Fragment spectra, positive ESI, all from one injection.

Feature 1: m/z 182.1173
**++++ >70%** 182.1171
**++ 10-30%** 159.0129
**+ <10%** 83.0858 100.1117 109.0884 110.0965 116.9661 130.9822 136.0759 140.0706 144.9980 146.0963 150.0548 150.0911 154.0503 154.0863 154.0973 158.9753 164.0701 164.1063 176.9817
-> Ion formula probably C10H16NO2+. It comes off at 0.9 min.

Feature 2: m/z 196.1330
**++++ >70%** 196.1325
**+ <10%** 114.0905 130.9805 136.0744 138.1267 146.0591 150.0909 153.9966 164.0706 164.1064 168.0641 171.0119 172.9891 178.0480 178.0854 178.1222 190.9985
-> Ion formula probably C11H18NO2+. Another ion of the same compound would help confirm this. It comes off at 1.0 min.

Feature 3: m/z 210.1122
**++++ >70%** 210.1117 [precursor]
**+ <10%** 56.8978 59.0655 65.0516 119.0722 [C8H9N+•] 128.0701 [C6H10NO2+] 131.9746 136.0762 [C8H10NO+] 137.1278 150.0912 [C9H12NO+] 162.9756 164.0709 [C9H10NO2+] 164.1058 [C10H14NO+] 166.0867 [C9H12NO2+] 173.9326 178.0858 [C10H12NO2+] 182.0441 182.0812 [C9H12NO3+] 182.1011 186.9653 192.0648 192.1011 [C11H14NO2+] 192.1387 204.9315
-> Ion formula probably C11H16NO3+. Another ion of the same compound would help confirm this. Estimated probability 0.83. It comes off at 1.5 min.

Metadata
Source given for the study: environmental samples
Acquired on: LTQ Orbitrap Elite
Study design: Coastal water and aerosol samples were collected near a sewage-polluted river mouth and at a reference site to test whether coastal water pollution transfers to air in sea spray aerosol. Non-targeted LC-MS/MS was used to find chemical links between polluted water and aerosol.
Material: sea spray aerosol on filter
Study: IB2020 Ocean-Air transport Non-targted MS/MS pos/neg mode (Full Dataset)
